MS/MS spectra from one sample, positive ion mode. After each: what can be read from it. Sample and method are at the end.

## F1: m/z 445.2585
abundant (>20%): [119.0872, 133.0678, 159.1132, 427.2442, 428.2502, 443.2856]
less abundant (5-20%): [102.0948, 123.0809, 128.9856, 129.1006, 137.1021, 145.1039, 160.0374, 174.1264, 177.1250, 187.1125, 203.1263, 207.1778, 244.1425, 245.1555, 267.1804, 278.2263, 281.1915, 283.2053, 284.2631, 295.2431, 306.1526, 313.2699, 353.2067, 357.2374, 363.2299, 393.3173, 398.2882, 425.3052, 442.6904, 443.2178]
Losses from the precursor: C6H10O5 to 283.2053. By mass alone: 123.0809 C8H11O+. No formula scored well. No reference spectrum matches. Retention 5.5 min.

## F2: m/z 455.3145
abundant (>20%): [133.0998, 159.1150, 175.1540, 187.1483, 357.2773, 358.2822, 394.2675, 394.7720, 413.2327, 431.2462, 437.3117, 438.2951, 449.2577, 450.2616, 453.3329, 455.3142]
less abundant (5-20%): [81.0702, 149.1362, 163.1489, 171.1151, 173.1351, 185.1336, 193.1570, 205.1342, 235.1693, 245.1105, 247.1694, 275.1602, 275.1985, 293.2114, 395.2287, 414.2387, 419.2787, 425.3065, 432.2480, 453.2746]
Ion formula probably C29H43O4+. Much of the strong signal is not assigned to this ion. Retention 5.9 min.

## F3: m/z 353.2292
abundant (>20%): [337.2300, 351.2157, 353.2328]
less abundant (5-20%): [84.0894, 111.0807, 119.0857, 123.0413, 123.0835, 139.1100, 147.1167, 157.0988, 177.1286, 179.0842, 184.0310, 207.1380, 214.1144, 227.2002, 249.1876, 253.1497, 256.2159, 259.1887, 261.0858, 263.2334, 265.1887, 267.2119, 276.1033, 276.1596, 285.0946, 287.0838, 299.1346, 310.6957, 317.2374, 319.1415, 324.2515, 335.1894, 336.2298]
By mass alone: 147.1167 C11H15+, 119.0857 C9H11+, 111.0807 C7H11O+. No formula scored well. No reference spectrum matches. Retention 5.5 min.

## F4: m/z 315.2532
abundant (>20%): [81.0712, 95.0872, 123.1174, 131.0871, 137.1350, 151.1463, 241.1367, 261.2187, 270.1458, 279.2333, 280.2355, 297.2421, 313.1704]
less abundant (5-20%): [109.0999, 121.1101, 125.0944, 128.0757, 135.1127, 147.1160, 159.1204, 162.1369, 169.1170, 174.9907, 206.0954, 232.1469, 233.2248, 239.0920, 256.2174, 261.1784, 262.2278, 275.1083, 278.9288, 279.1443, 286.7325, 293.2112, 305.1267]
Ion formula probably C18H35O4+. Retention 5.7 min.

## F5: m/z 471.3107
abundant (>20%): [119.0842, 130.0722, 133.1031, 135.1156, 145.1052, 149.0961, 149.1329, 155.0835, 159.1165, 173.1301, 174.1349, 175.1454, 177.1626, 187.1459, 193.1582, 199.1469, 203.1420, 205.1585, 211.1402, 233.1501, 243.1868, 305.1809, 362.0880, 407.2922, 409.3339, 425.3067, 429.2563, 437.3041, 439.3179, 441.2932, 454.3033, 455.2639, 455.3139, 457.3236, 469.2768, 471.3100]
Composition C29H43O5+; not identified further. Retention 5.6 min.

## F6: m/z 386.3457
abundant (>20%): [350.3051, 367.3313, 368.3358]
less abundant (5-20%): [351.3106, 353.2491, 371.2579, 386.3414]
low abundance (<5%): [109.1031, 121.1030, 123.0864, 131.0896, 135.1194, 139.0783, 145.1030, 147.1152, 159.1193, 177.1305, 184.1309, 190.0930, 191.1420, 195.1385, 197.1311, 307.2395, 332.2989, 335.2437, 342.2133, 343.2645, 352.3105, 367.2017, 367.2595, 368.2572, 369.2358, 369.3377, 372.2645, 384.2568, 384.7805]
Ion formula probably C22H45N2O3+. The selected precursor is its M+1 isotope peak. Retention 5.6 min.

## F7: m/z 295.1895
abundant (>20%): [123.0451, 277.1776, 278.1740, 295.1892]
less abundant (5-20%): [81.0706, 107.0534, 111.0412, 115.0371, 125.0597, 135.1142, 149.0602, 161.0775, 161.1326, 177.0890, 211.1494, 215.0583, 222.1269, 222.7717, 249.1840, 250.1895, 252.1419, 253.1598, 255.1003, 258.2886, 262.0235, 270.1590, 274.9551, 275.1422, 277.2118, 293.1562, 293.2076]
Ion formula probably C17H27O4+. Retention 5.8 min.

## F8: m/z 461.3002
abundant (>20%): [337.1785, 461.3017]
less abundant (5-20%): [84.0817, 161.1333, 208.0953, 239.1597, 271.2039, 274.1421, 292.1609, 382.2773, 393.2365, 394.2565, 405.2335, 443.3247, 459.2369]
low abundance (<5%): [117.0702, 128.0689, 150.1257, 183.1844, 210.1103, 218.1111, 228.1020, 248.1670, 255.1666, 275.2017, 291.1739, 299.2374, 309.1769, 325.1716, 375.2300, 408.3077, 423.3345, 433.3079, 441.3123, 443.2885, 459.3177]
Losses from the precursor: C5H8 to 393.2365. By mass alone: 117.0702 C9H9+. No formula scored well. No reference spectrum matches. Retention 5.3 min.

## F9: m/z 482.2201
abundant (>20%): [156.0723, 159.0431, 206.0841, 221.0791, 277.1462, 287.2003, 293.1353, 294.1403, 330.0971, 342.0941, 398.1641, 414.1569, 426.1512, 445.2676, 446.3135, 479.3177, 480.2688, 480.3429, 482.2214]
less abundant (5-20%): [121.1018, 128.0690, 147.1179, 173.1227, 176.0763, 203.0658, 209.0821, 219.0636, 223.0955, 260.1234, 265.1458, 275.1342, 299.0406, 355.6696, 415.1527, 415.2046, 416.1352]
Losses from the precursor: C5H8 to 414.1569. By mass alone: 121.1018 C9H13+. No formula scored well. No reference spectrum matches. Retention 5.5 min.

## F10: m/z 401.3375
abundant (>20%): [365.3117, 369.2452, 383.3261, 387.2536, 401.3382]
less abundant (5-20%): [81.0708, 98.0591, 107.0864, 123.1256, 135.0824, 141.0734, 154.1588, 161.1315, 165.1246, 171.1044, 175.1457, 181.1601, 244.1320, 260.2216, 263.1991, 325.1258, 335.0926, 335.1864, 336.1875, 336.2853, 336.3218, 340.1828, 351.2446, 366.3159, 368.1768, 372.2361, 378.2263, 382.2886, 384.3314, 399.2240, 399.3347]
Losses from the precursor: H2O to 383.3261. Formula candidates: C22H45N2O4+ (21% of fragment height). The first would be C22H44N2O4 as [M+H]+. Under C22H45N2O4+: fragment formulas: 383.3261 C22H43N2O3+, 260.2216 C14H30NO3+, 161.1315 C12H17+, 154.1588 C10H20N+, 107.0864 C8H11+, 98.0591 C5H8NO+, 81.0708 C6H9+. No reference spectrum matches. Retention 5.5 min.

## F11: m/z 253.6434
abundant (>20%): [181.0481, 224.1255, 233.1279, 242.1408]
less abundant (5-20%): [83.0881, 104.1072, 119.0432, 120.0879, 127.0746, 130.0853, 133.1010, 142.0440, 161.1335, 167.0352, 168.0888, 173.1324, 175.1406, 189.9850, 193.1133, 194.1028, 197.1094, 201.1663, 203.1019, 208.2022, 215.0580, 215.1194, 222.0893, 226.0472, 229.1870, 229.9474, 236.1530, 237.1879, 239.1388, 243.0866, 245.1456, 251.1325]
No formula scored well. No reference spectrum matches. Retention 5.7 min.

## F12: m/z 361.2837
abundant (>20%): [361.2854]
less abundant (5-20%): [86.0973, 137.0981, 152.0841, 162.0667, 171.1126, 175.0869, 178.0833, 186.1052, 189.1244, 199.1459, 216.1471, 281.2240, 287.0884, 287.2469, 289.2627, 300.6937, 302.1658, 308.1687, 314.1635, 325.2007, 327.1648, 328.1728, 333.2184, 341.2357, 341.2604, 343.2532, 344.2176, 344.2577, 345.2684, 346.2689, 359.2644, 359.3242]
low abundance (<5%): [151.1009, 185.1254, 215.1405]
Ion formula probably C22H37N2O2+. Another ion of the same compound would help confirm this. Retention 5.2 min.

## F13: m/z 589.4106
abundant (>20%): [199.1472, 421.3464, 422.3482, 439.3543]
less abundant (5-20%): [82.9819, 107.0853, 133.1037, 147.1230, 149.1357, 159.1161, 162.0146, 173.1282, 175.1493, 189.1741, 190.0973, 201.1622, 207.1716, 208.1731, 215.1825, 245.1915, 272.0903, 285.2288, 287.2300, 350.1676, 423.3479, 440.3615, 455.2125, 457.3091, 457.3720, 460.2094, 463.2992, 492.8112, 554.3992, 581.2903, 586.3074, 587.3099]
Composition C35H57O7+; not identified further. A better scan would help confirm this. Retention 6.0 min.

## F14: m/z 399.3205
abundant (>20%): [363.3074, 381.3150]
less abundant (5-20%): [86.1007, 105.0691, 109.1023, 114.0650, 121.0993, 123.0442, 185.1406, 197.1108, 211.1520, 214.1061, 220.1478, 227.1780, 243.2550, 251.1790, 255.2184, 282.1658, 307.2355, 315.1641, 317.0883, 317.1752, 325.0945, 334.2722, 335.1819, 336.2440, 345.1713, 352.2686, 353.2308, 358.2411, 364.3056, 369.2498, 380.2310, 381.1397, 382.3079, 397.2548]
Ion formula probably C22H43N2O4+. A better scan would help confirm this. Retention 5.1 min.

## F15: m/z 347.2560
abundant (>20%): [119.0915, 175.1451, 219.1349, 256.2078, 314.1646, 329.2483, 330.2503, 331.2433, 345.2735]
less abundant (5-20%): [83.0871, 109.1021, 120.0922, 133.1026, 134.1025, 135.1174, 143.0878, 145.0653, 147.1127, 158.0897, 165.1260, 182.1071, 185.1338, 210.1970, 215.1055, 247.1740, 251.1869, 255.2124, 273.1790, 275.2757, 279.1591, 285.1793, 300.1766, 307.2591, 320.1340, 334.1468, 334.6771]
Ion formula probably C22H35O3+. A better scan would help confirm this. Much of the strong signal is not assigned to this ion. Retention 5.2 min.

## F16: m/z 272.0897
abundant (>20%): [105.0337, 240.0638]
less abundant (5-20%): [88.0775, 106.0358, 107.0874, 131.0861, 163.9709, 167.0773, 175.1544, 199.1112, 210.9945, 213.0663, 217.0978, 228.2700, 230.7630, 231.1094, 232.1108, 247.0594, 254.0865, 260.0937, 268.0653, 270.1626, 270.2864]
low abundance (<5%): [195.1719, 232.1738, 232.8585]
Losses from the precursor: CH4O to 240.0638. By mass alone: 131.0861 C10H11+. No formula scored well. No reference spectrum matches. Retention 5.9 min.

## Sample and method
Sample origin: Mus musculus
MS platform: maXis
Preparation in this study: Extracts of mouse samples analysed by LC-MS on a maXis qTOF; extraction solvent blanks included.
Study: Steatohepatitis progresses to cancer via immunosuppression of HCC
